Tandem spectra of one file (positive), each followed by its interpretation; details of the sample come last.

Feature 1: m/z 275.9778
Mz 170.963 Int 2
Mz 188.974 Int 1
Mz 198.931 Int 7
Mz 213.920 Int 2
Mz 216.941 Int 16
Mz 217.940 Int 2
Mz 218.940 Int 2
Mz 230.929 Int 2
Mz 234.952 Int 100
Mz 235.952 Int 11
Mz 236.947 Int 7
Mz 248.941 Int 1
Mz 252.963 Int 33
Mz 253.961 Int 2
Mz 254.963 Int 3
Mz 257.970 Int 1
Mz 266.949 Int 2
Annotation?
Likely inorganic or metal-containing ion. Estimated probability 0.80. Retention time: 6 s.

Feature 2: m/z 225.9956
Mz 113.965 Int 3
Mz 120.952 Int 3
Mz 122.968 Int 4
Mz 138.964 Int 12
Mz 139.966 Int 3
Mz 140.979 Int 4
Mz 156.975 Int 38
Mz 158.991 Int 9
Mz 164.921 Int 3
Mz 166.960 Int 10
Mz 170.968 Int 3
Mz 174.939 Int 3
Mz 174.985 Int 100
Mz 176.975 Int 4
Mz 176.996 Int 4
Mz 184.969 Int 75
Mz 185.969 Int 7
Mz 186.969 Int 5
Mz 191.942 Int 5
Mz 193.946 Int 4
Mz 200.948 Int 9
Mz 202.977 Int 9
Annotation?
Likely inorganic or metal-containing ion. Estimated probability 0.80. Retention time: 6 s.

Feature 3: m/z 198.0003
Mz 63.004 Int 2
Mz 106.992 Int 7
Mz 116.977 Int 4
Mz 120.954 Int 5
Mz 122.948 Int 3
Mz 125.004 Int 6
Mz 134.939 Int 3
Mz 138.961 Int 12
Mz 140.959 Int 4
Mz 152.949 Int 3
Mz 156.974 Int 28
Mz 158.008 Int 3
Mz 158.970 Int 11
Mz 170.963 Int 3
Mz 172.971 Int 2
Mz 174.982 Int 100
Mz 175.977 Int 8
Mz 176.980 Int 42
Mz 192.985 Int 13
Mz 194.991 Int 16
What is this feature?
Likely inorganic or metal-containing ion. Estimated probability 0.80. Retention time: 8 s.

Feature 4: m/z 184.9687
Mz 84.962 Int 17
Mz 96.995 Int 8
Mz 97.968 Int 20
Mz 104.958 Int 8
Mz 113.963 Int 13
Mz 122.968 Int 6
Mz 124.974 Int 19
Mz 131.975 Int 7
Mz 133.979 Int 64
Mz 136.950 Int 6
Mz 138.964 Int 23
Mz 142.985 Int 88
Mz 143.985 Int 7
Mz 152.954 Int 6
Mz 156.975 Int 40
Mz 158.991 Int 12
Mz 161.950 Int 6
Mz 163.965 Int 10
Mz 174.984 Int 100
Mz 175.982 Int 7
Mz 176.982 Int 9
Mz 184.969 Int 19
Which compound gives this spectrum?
Likely inorganic or metal-containing ion. Estimated probability 0.80. Retention time: 11 s.

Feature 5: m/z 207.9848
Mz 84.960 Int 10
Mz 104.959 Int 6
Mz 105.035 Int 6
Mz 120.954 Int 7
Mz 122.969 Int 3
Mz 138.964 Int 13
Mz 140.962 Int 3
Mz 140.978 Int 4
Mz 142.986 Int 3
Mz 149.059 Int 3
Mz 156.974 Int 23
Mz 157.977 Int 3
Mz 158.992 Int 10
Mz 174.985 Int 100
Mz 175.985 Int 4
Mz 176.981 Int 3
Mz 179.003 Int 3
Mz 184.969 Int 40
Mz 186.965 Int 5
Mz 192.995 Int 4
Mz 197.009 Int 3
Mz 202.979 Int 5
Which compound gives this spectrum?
Likely inorganic or metal-containing ion. Estimated probability 0.80. Retention time: 11 s.

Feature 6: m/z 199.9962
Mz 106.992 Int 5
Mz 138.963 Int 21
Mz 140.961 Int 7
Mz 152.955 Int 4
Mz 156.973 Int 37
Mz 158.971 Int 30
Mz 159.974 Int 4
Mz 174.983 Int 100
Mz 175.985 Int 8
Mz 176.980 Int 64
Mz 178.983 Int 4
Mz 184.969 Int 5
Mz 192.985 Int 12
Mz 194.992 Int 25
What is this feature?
Likely inorganic or metal-containing ion. Estimated probability 0.80. Retention time: 14 s.

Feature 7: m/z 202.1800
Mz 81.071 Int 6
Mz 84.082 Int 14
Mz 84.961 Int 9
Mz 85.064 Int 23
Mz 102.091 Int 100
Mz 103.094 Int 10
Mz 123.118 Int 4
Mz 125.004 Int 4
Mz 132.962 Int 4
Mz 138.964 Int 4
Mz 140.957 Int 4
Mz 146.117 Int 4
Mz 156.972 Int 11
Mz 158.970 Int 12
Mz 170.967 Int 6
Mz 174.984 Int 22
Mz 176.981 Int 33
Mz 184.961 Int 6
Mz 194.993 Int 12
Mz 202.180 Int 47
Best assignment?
Likely formula C11H23NO2 ([M+H]+, ion C11H24NO2+). A better scan would help confirm this. Estimated probability 0.78. Retention time: 16 s.
Assigned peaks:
  202.180 = C11H24NO2+ precursor
  123.118 = C9H15+ (C2H9NO2 lost)
  102.091 = C5H12NO+
  85.064 = C5H9O+
  84.082 = C5H10N+
  81.071 = C6H9+
Ranked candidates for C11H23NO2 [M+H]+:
  36% 4-Hydroxy-1-(2-hydroxyethyl)-2,2,6,6-tetramethylpiperidine, CC1(C)CC(O)CC(C)(C)N1CCO
  64% something else

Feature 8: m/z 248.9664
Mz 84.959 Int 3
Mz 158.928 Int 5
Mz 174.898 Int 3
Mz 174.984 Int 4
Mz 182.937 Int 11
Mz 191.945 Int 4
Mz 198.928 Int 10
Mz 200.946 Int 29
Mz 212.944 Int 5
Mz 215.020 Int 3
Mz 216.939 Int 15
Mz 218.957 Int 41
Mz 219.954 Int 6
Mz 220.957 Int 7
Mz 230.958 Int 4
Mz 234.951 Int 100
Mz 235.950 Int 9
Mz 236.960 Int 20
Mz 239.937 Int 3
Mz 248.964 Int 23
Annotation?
Likely inorganic or metal-containing ion. Estimated probability 0.80. Retention time: 18 s.

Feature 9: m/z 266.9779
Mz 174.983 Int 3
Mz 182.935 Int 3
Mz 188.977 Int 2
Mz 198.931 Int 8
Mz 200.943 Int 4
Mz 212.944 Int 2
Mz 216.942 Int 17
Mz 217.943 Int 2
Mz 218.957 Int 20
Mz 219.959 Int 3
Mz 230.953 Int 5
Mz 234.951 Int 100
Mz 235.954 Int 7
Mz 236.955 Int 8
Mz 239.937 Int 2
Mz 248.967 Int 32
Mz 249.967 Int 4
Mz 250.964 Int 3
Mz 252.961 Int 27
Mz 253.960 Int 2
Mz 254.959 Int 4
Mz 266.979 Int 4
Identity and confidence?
Likely inorganic or metal-containing ion. Estimated probability 0.80. Retention time: 19 s.

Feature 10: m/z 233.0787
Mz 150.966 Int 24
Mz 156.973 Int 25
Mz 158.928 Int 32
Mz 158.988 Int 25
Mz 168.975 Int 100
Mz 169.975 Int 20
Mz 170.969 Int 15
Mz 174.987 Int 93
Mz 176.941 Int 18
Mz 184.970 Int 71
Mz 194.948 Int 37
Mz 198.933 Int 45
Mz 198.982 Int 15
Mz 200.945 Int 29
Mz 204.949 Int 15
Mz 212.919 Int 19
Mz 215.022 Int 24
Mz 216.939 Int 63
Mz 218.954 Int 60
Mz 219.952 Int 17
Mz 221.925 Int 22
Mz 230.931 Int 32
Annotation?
Likely inorganic or metal-containing ion. A better scan would help confirm this. Estimated probability 0.78. Retention time: 20 s.

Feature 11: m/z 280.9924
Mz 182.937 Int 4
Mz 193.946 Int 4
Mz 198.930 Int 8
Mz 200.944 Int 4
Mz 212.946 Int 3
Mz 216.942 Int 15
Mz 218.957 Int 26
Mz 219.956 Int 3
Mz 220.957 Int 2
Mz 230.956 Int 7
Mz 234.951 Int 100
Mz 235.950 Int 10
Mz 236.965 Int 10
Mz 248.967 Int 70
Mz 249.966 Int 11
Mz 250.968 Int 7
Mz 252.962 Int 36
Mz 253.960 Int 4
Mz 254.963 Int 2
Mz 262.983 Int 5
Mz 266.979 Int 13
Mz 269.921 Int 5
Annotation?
Likely inorganic or metal-containing ion. Estimated probability 0.80. Retention time: 20 s.

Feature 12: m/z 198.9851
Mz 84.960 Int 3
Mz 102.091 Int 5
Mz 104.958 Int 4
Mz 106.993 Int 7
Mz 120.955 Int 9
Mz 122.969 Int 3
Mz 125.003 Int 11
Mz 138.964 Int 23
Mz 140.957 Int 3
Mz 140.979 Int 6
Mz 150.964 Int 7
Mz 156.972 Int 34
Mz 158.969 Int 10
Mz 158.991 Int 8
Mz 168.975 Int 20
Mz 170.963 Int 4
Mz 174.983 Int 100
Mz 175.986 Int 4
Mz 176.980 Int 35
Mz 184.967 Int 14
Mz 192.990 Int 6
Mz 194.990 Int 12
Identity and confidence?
Likely inorganic or metal-containing ion. Estimated probability 0.80. Retention time: 22 s.

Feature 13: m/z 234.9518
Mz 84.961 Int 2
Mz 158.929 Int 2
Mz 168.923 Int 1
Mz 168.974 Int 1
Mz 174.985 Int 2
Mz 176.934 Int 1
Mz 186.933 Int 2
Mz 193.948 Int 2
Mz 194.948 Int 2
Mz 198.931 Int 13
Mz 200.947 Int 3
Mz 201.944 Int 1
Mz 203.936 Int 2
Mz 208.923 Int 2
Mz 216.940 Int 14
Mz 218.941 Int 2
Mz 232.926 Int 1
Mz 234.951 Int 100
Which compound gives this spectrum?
Likely inorganic or metal-containing ion. Estimated probability 0.80. Retention time: 30 s.

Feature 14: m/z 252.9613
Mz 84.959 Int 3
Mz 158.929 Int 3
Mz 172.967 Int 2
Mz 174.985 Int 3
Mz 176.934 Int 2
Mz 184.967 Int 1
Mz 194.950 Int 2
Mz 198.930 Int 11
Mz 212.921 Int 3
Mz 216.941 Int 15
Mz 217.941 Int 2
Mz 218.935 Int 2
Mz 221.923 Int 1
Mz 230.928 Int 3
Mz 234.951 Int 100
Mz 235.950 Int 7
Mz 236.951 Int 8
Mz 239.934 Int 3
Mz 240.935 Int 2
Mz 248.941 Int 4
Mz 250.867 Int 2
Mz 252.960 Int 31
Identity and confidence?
Likely inorganic or metal-containing ion. Estimated probability 0.80. Retention time: 34 s.

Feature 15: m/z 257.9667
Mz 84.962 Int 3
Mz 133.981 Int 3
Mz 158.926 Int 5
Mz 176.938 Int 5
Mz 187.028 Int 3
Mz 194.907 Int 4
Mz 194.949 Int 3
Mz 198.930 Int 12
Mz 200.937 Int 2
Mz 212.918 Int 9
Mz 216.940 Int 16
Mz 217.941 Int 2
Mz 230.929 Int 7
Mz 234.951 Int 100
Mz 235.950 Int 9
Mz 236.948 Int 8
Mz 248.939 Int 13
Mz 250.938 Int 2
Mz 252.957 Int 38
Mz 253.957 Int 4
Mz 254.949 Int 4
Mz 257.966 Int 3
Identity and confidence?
Likely inorganic or metal-containing ion. Estimated probability 0.80. Retention time: 34 s.

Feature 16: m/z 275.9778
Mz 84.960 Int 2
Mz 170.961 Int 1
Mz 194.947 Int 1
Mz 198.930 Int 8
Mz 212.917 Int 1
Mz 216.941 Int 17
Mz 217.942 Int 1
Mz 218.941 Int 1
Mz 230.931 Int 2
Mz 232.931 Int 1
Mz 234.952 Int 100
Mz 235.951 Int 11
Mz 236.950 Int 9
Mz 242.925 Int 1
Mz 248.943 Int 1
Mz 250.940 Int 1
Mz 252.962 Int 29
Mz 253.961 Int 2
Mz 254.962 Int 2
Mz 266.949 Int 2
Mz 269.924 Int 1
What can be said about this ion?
Likely inorganic or metal-containing ion. Estimated probability 0.80. Retention time: 37 s.

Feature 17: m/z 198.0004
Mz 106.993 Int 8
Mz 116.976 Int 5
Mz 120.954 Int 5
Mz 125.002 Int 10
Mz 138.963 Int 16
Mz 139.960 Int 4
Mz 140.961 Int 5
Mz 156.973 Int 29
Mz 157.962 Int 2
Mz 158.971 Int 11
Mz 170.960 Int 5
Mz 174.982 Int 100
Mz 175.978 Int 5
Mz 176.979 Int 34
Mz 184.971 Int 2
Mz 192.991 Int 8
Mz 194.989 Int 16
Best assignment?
Likely inorganic or metal-containing ion. Estimated probability 0.80. Retention time: 39 s.

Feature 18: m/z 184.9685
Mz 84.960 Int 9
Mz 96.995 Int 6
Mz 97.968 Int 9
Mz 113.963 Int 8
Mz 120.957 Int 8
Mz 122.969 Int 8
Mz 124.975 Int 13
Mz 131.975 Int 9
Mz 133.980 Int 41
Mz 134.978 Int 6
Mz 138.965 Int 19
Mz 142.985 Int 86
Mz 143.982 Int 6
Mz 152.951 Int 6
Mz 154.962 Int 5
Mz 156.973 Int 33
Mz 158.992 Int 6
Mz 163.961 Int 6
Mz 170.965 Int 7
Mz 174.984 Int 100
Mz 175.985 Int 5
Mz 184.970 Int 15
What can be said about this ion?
Likely inorganic or metal-containing ion. Estimated probability 0.80. Retention time: 44 s.

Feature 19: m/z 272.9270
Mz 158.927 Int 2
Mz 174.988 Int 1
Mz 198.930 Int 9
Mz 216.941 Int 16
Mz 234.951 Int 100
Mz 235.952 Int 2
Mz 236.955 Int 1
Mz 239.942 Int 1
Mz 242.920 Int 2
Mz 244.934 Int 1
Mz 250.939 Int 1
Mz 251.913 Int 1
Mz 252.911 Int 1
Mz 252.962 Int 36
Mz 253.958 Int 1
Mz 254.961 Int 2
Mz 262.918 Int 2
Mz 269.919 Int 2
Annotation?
Likely inorganic or metal-containing ion. Estimated probability 0.80. Retention time: 48 s.

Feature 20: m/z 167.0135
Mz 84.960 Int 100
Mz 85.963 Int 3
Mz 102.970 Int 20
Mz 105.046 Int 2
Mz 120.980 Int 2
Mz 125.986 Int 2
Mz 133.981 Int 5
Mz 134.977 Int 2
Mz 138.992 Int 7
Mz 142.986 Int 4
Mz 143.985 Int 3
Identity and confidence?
Likely inorganic or metal-containing ion. Estimated probability 0.80. Retention time: 49 s.

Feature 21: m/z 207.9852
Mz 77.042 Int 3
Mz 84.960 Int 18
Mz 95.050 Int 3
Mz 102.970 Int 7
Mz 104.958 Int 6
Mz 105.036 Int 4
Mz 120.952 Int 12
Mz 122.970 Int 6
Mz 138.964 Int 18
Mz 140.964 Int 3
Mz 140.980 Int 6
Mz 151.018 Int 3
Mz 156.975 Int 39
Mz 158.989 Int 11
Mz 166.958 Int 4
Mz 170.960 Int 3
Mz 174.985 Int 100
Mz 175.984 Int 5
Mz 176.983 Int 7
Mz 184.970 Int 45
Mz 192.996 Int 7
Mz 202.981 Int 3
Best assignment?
Likely inorganic or metal-containing ion. Estimated probability 0.80. Retention time: 53 s.

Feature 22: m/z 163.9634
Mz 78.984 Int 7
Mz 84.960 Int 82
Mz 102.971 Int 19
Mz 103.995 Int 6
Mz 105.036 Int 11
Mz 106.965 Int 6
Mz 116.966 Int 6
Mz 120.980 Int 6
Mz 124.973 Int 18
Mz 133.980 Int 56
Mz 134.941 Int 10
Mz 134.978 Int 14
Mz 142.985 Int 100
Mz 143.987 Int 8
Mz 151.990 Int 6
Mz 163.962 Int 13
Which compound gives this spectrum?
Likely inorganic or metal-containing ion. Estimated probability 0.80. Retention time: 55 s.

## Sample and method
Acquired on: impact
Method: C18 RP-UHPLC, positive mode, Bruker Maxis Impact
Run type: blank
Dataset: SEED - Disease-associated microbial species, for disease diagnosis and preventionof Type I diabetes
